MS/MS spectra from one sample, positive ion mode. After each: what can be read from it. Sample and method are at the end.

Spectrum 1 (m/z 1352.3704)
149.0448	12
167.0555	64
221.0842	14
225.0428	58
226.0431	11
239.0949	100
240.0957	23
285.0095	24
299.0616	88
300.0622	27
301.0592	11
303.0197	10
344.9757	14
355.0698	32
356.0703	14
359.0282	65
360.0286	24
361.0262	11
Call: Likely siloxane background ion. Estimated probability 0.95. tR 657 s.

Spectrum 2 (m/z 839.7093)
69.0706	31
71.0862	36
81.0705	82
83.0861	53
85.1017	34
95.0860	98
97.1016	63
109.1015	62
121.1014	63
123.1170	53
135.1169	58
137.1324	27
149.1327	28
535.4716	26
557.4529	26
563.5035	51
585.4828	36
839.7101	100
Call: C52H96NaO6+; most likely C52H96O6 as [M+Na]+. No structure assigned. Likely class: Glycerolipids. Estimated probability 0.86. tR 658 s.
Peak formulas, by exact mass: m/z 69.0706 C5H9+ | m/z 71.0862 C5H11+ | m/z 81.0705 C6H9+ | m/z 83.0861 C6H11+ | m/z 85.1017 C6H13+ | m/z 95.0860 C7H11+ | m/z 97.1016 C7H13+ | m/z 109.1015 C8H13+ | m/z 121.1014 C9H13+ | m/z 135.1169 C10H15+ | m/z 137.1324 C10H17+ | m/z 149.1327 C11H17+ | m/z 557.4529 C34H62NaO4+ | m/z 839.7101 C52H96NaO6+ (precursor)

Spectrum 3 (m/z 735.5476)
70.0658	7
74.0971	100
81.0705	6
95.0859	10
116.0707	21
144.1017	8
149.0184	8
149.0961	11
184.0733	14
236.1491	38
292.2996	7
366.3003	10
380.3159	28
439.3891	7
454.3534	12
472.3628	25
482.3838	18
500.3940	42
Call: Ion formula probably C49H76KO2+. Another ion of the same compound would help confirm this. Some main peaks are unassigned, so the spectrum may be mixed. tR 658 s.

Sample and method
Species: Mus musculus
Mass spectrometer: Q Exactive Plus
Study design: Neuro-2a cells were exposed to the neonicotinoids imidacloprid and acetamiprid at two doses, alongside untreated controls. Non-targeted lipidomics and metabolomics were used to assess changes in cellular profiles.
Run details: strain: Neuro-2a; material: cells; treatment: acetamiprid
Title: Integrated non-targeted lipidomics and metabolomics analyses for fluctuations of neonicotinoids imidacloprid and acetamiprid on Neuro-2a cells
